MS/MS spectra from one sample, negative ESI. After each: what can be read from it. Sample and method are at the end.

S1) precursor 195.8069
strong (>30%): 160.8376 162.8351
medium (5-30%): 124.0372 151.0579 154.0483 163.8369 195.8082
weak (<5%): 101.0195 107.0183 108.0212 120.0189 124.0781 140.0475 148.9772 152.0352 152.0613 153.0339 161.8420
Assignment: Reads as inorganic or metal-containing ion. Retention 5.3 min. Energy setting: 13.2.

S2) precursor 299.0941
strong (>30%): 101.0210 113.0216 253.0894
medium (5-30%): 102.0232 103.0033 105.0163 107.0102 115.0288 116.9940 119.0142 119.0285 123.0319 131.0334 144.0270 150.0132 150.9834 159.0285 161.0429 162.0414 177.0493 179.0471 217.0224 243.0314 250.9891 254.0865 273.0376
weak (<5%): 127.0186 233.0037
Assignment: Ion formula probably C14H19O5S-. Some main peaks are unassigned, so the spectrum may be mixed. Retention 6.3 min. Energy setting: 21.

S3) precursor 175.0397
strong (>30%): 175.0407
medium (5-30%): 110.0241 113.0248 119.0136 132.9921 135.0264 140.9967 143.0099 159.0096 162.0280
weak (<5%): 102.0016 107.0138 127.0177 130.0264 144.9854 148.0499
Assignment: Likely calcium adduct ion: CaC4H11N2O3-. A better scan would help confirm this. Retention 6.0 min. Energy setting: 12.

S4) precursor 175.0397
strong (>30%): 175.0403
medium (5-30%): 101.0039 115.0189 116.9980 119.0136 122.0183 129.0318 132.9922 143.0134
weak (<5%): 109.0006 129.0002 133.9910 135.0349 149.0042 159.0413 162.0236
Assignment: Likely calcium adduct ion: CaC4H11N2O3-. Retention 5.2 min. Energy setting: 12.

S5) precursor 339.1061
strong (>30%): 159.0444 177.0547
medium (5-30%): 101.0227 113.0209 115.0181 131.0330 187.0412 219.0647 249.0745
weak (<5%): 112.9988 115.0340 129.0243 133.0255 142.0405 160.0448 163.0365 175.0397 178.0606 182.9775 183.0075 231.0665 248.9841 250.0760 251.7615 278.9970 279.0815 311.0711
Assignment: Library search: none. Formula: undetermined. Losses from the precursor: C6H10O5 to 177.0547, C6H12O6 to 159.0444. By mass alone: 101.0227 C4H5O3-. Retention 5.6 min. Energy setting: 25.

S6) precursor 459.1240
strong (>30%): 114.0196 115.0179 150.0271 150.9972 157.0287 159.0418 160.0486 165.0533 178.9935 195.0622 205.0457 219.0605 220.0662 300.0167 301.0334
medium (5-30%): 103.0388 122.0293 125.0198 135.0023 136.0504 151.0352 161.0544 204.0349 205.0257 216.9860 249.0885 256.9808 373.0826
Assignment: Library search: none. Formula: undetermined. By mass alone: 114.0196 C4H4NO3-, 103.0388 C4H7O3-. Retention 5.9 min. Energy setting: 34.

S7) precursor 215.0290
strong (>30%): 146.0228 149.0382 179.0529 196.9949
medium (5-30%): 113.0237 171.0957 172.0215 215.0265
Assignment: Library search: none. Formula: undetermined. Losses from the precursor: HCl to 179.0529. By mass alone: 113.0237 C5H5O3-. Retention 5.7 min. Energy setting: 15.

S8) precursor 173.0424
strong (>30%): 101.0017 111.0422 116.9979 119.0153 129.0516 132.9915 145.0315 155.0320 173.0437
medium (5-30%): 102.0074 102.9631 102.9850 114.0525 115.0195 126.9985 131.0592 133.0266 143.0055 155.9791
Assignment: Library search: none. Formula: undetermined. Losses from the precursor: H2O to 155.0320, CO2 to 129.0516. Retention 5.8 min. Energy setting: 11.

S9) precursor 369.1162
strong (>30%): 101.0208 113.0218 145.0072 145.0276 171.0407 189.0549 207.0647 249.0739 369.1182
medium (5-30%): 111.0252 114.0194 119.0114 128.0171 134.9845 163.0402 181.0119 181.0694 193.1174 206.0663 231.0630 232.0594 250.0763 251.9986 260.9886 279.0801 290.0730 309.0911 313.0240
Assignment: Ion C17H21O9-, likely [M-H]- of C17H22O9; structure open. Some main peaks are unassigned, so the spectrum may be mixed. Retention 6.3 min. Energy setting: 27.

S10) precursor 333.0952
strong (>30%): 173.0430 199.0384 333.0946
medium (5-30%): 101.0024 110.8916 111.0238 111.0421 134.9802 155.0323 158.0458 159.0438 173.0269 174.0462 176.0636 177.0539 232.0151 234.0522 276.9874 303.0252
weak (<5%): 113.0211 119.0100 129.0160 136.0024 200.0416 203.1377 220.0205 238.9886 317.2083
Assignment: Ion formula probably C17H17O7-. Retention 5.3 min. Energy setting: 24.

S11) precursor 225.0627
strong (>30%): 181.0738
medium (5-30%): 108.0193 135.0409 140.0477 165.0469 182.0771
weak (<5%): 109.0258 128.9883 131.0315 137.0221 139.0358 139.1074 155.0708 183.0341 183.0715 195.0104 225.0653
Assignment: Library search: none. Formula candidates: C6H14N2O5P-, score 0.11. Losses from the precursor: CO2 to 181.0738. By mass alone: 108.0193 C4H2N3O-. Retention 6.3 min. Energy setting: 16.

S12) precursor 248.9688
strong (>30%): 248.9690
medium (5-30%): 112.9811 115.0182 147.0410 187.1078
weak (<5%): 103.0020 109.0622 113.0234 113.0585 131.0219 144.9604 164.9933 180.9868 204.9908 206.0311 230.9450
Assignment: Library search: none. Formula: undetermined. By mass alone: 113.0234 C5H5O3-, 103.0020 C3H3O4-. Retention 5.8 min. Energy setting: 17.

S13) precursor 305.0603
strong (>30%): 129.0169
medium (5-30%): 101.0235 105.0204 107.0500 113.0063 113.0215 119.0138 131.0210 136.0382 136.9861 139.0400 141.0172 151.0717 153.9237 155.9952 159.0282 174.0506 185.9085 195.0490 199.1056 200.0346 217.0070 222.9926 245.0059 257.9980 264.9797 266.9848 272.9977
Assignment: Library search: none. Formula: undetermined. By mass alone: 107.0500 C7H7O-, 101.0235 C4H5O3-. Retention 6.2 min. Energy setting: 22.

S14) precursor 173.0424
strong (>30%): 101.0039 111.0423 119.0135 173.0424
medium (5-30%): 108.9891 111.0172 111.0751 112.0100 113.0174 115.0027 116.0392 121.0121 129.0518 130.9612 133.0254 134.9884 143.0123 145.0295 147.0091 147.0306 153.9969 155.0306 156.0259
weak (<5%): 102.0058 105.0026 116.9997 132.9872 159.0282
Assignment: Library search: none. Formula: undetermined. Losses from the precursor: CO2 to 129.0518. By mass alone: 115.0027 C4H3O4-. Retention 5.5 min. Energy setting: 11.

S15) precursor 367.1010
strong (>30%): 113.0214 115.0182 187.0387 [C11H7O3- loss of C6H12O6]
medium (5-30%): 125.0222 126.0238 145.0288 [C9H5O2-] 154.0231 157.0283 169.0287 205.0480 [C11H9O4- loss of C6H10O5] 277.0693 [C14H13O6- loss of C3H6O3] 367.1005 [C17H19O9- precursor]
weak (<5%): 115.0405 116.0131 127.0186 141.0294 143.0291 149.0001 158.0068 158.0330 159.0283 [C6H7O5-] 175.0396 186.0376 188.0424 189.0416 217.0467 278.0778 307.0821
Assignment: Ion formula probably C17H19O9-. A better scan would help confirm this. Retention 5.9 min. Energy setting: 26.9.

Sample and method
Organism or sample type: Homo sapiens
MS platform: Agilent 6550 QTOF
Study design: Case-control metabolomics of follicular fluid from women undergoing IVF, comparing women with unexplained infertility to controls whose male partners had abnormal semen parameters. Samples were analysed by HILIC and reversed-phase LC-MS/MS in positive and negative modes.
Method: HILIC negative mode
Material: follicular fluid
Clinical group: unexplained infertility
Run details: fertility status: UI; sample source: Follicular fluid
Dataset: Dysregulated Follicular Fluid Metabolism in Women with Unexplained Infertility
